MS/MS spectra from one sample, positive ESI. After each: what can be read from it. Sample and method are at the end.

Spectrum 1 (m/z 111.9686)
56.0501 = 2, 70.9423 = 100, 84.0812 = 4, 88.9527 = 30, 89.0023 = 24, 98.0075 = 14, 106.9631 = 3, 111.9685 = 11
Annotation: Reads as inorganic or metal-containing ion. (p = 0.80). tR 0.9 min.

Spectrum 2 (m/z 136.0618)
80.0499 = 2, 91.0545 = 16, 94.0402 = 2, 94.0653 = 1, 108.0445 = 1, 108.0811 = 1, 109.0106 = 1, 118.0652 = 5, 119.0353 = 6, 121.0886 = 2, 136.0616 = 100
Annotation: The ion is C5H6N5+. tR 0.9 min.

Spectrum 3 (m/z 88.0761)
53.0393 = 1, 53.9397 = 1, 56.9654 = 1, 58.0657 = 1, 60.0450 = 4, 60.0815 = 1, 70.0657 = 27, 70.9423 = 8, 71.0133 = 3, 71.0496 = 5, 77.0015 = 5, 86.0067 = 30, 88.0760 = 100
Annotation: Neutral losses: NH3 to 71.0496, H2O to 70.0657, C2H4 to 60.0450. Low-mass fragments fit 71.0496 C4H7O+, 70.0657 C4H8N+. Often a marker: 70.0657 (proline immonium); isomers are possible. tR 0.9 min.

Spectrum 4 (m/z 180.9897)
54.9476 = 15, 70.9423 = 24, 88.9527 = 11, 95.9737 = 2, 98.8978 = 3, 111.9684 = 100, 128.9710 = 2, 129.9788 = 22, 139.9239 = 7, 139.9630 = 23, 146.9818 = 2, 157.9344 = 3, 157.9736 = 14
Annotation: Reads as inorganic or metal-containing ion. (p = 0.80). tR 0.9 min.

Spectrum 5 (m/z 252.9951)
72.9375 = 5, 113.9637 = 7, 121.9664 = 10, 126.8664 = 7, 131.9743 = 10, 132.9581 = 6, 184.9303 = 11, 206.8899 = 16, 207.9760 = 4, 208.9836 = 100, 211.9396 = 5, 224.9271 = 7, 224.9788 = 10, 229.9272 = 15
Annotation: Reads as inorganic or metal-containing ion. (p = 0.65). tR 0.9 min.

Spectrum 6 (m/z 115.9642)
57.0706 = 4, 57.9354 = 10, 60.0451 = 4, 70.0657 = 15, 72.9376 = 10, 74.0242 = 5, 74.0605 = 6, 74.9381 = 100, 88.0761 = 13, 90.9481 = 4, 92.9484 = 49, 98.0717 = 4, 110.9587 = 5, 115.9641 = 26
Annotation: Likely nickel adduct ion: NiC2H4NO+. (p = 0.86). tR 0.9 min.

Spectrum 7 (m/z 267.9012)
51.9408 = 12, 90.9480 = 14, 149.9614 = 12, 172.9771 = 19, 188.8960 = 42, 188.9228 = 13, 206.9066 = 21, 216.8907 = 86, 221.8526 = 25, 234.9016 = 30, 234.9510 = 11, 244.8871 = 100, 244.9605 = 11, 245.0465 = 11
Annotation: Reads as inorganic or metal-containing ion. (p = 0.65). tR 0.9 min.

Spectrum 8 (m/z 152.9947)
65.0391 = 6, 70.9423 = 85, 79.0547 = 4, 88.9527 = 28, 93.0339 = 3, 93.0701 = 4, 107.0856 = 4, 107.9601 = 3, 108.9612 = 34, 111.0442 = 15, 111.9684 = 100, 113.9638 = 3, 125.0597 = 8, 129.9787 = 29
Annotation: No annotation. tR 0.9 min.

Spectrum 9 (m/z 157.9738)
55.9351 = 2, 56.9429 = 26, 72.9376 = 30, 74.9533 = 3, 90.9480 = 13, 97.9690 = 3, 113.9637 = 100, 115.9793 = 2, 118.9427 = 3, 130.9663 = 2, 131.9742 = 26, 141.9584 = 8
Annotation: Reads as inorganic or metal-containing ion. (p = 0.80). tR 1.0 min.

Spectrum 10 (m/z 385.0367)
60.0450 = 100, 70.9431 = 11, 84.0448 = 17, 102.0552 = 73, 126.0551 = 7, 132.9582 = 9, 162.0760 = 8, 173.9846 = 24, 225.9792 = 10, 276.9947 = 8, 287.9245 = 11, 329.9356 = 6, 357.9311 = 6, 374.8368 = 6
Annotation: Low-mass fragments fit 126.0551 C6H8NO2+, 102.0552 C4H8NO2+, 84.0448 C4H6NO+. Often a marker: 84.0448 (glutamate or glutamine fragment); isomers are possible. tR 1.0 min.

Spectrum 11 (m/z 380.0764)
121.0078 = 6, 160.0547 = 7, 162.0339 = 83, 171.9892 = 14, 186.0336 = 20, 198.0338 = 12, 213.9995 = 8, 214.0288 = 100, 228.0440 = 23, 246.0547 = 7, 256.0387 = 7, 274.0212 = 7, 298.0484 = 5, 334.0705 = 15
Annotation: No confident match or formula. tR 1.0 min.

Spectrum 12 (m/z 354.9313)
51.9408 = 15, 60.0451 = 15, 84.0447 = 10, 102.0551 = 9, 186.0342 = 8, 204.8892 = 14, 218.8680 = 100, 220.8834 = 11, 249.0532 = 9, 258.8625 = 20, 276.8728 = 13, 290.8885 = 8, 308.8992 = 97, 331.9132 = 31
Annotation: Reads as inorganic or metal-containing ion. (p = 0.80). tR 1.1 min.

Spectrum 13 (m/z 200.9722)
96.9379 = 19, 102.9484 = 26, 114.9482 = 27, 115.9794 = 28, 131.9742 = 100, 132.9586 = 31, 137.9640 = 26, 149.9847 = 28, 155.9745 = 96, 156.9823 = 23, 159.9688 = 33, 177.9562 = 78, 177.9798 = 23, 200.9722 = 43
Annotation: Reads as inorganic or metal-containing ion. (p = 0.80). tR 1.1 min.

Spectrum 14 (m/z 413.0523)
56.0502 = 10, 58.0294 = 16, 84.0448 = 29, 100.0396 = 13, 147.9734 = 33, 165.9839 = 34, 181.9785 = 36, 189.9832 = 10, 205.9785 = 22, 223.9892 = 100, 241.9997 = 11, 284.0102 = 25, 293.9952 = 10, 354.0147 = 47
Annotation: Neutral losses: C5H7NO3 to 284.0102. Low-mass fragments fit 100.0396 C4H6NO2+, 84.0448 C4H6NO+. Often a marker: 84.0448 (glutamate or glutamine fragment); isomers are possible. tR 1.1 min.

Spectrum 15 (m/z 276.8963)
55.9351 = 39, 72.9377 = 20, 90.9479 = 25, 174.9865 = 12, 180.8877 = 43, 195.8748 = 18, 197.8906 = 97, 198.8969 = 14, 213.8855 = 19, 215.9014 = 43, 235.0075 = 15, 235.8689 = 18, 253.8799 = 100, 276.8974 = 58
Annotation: Reads as inorganic or metal-containing ion. (p = 0.80). tR 1.1 min.

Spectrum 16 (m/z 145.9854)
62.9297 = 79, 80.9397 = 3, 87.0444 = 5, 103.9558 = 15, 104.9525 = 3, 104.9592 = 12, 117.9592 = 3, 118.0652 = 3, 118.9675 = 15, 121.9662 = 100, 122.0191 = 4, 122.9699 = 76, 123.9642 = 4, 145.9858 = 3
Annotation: Reads as inorganic or metal-containing ion. (p = 0.80). tR 1.1 min.

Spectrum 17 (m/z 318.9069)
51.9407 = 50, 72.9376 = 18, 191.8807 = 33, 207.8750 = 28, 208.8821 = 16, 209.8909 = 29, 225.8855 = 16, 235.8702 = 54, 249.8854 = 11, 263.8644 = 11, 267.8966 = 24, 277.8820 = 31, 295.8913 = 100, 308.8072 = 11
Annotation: Reads as inorganic or metal-containing ion. (p = 0.65). tR 1.2 min.

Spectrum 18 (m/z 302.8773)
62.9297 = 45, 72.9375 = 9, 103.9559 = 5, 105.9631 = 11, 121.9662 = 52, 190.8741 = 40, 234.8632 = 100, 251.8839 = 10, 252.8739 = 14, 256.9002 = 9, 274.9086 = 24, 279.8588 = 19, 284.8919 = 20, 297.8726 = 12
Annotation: Reads as inorganic or metal-containing ion. (p = 0.80). tR 1.2 min.

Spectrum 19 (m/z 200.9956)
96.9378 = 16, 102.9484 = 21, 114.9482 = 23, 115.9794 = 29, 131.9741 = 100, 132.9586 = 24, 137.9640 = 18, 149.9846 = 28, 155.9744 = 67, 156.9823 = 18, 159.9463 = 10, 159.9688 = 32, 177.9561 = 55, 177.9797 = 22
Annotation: Reads as inorganic or metal-containing ion. (p = 0.80). tR 1.2 min.

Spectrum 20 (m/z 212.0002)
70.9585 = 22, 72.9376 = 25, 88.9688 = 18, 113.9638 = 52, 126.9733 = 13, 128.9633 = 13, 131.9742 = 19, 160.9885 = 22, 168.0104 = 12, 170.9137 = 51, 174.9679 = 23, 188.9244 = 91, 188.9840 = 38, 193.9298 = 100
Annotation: Reads as inorganic or metal-containing ion. (p = 0.80). tR 1.2 min.

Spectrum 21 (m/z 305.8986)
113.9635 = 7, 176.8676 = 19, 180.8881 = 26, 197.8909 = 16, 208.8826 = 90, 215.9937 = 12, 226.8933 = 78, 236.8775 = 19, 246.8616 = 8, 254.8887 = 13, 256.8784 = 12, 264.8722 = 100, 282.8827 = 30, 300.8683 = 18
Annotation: Reads as inorganic or metal-containing ion. (p = 0.80). tR 1.2 min.

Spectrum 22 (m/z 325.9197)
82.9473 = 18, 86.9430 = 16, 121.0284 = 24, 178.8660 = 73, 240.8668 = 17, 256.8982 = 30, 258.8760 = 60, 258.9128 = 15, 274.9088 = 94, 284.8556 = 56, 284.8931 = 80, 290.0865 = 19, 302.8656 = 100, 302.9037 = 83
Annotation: Reads as inorganic or metal-containing ion. (p = 0.80). tR 1.2 min.

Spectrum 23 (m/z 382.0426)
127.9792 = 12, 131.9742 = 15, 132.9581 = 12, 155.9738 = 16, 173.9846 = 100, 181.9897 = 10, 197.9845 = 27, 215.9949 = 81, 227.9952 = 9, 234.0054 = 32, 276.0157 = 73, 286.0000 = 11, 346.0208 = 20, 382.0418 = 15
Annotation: Likely iron adduct ion: FeC11H20NO10+. (p = 0.83). tR 1.2 min.

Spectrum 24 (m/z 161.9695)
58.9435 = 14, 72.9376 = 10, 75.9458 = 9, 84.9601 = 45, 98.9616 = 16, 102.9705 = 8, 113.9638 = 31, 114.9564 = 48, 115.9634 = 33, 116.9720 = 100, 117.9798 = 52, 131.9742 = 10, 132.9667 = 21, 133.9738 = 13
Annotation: Reads as inorganic or metal-containing ion. (p = 0.80). tR 1.2 min.

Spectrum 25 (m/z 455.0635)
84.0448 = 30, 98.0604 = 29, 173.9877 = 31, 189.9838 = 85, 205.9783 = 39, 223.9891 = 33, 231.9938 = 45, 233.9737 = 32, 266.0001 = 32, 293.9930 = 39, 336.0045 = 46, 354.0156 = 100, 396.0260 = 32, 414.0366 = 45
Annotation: Low-mass fragments fit 98.0604 C5H8NO+, 84.0448 C4H6NO+. Often a marker: 84.0448 (glutamate or glutamine fragment); isomers are possible. tR 1.2 min.

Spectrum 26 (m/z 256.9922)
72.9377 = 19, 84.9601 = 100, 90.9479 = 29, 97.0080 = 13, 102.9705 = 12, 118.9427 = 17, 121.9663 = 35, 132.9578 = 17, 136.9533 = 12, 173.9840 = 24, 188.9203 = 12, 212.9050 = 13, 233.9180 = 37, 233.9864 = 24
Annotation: Reads as inorganic or metal-containing ion. (p = 0.65). tR 1.2 min.

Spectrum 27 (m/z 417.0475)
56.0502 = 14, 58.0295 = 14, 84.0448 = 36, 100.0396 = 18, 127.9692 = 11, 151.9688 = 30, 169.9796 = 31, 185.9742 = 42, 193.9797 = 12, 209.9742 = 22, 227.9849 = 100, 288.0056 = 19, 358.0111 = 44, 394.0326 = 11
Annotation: Neutral losses: C5H7NO3 to 288.0056. Low-mass fragments fit 100.0396 C4H6NO2+, 84.0448 C4H6NO+. Often a marker: 84.0448 (glutamate or glutamine fragment); isomers are possible. tR 1.3 min.

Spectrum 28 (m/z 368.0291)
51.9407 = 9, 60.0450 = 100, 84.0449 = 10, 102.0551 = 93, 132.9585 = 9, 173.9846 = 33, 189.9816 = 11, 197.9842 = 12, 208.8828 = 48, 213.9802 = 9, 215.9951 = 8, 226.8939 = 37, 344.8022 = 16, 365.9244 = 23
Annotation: Reads as inorganic or metal-containing ion. (p = 0.65). tR 1.3 min.

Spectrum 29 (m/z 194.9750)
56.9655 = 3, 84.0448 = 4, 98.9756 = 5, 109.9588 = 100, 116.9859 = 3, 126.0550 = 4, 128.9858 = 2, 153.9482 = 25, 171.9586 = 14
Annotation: Reads as inorganic or metal-containing ion. (p = 0.80). tR 1.3 min.

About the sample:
Instrument: q-exactive plus
Run details: run type: standard
Project: chronic-stage Chagas disease - inner vs outer left ventricle (mouse)
Tags: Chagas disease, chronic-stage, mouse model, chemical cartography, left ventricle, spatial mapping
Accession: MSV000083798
